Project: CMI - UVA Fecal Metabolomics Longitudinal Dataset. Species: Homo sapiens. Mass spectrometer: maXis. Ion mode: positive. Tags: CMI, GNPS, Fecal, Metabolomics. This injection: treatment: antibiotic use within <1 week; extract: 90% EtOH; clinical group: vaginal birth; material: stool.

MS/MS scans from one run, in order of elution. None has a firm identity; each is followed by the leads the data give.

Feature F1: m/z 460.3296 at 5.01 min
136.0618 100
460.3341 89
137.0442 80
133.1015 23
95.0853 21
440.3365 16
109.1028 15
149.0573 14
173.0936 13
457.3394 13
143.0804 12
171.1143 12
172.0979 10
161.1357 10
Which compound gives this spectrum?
By mass alone: 136.0618 C5H6N5+, 95.0853 C7H11+. No formula scored well. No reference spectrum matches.

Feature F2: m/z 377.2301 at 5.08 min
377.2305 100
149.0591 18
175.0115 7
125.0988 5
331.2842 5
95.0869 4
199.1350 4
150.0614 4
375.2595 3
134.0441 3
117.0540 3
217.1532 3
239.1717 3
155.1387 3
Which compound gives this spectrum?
By mass alone: 117.0540 C5H9O3+. No formula scored well. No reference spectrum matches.

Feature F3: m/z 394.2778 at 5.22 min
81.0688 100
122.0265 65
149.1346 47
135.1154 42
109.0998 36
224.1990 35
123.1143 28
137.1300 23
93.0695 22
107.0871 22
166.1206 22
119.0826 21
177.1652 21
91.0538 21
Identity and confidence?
Best ion formula, uncertain: C23H40NO2S+.

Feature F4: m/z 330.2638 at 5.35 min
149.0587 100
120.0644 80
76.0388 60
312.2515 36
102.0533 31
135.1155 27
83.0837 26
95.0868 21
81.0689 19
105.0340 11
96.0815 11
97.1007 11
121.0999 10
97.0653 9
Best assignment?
Ion C18H36NO4+, likely [M+H]+ of C18H35NO4; structure open.
Annotated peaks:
- m/z 149.0587 C9H9O2+
- m/z 120.0644 C4H10NO3+
- m/z 105.0340 C7H5O+
- m/z 97.1007 C7H13+
- m/z 97.0653 C6H9O+
- m/z 96.0815 C6H10N+
- m/z 81.0689 C6H9+
- m/z 76.0388 C2H6NO2+

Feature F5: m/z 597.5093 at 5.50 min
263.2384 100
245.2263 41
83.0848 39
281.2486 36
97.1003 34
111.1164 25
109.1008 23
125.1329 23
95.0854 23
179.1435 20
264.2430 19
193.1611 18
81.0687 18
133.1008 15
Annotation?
The ion is C36H69O6+.
Annotated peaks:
- m/z 245.2263 C18H29+
- m/z 179.1435 C12H19O+
- m/z 133.1008 C10H13+
- m/z 125.1329 C9H17+
- m/z 111.1164 C8H15+
- m/z 109.1008 C8H13+
- m/z 97.1003 C7H13+
- m/z 95.0854 C7H11+
- m/z 83.0848 C6H11+

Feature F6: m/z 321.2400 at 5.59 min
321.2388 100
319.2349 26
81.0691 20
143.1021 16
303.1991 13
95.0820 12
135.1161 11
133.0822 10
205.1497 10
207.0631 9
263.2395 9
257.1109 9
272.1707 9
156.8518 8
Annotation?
Best ion formula, uncertain: C18H34NaO3+. Another ion of the same compound would help confirm this.

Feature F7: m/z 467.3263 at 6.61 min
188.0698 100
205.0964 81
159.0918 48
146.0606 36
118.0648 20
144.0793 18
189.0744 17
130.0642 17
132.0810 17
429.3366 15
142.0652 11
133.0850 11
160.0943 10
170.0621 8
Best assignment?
Tentatively the lipid FA 18:2 amide of tryptophan (C29H42N2O3, [M+H]+).
Annotated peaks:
- m/z 205.0964 C11H13N2O2+
- m/z 188.0698 C11H10NO2+
- m/z 159.0918 C10H11N2+
- m/z 146.0606 C9H8NO+
- m/z 142.0652 C10H8N+
- m/z 132.0810 C9H10N+
- m/z 130.0642 C9H8N+
- m/z 118.0648 C8H8N+

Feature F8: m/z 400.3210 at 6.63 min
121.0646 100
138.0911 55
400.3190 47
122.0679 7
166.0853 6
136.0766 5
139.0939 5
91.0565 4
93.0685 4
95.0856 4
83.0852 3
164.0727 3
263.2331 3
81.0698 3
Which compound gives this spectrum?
Ion C26H42NO2+, likely [M+H]+ of C26H41NO2; structure open.
Annotated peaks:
- m/z 400.3190 precursor
- m/z 166.0853 C9H12NO2+
- m/z 138.0911 C8H12NO+
- m/z 121.0646 C8H9O+

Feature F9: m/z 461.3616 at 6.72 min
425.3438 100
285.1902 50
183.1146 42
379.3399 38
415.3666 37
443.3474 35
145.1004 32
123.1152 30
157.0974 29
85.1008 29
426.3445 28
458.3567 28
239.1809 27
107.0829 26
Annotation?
Best ion formula, uncertain: C29H49O4+. A better scan would help confirm this. Much of the strong signal is not assigned to this ion.

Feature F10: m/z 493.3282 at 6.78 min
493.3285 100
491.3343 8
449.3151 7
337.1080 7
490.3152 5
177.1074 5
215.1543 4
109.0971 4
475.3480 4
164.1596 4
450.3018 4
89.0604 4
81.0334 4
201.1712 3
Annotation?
The ion is C30H46NaO4+. Another ion of the same compound would help confirm this.

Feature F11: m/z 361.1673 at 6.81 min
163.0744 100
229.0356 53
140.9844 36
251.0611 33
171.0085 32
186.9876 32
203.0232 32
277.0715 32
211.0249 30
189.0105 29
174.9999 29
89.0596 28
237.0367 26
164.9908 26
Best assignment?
By mass alone: 89.0596 C4H9O2+. No formula scored well. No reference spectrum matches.

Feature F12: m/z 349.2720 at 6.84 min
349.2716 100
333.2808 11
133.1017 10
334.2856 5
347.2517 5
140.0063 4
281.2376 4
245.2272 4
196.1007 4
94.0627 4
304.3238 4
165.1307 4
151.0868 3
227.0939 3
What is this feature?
Best ion formula, uncertain: C20H38NaO3+. Another ion of the same compound would help confirm this.

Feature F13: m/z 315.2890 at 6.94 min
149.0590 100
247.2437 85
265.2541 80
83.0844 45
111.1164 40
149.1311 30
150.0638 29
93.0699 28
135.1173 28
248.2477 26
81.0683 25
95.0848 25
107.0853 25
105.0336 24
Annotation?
Ion C19H39O3+, likely [M+H]+ of C19H38O3; structure open.

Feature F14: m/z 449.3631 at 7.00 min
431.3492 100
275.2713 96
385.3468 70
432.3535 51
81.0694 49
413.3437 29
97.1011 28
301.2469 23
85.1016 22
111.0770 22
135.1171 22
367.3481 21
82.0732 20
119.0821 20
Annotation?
Best ion formula, uncertain: C28H49O4+.

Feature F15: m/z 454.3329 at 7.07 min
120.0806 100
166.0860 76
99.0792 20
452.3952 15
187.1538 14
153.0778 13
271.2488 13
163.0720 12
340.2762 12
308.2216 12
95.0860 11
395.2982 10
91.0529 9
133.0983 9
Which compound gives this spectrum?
By mass alone: 166.0860 C9H12NO2+, 120.0806 C8H10N+. No formula scored well. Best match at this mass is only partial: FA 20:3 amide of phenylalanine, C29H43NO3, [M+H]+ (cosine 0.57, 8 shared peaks).
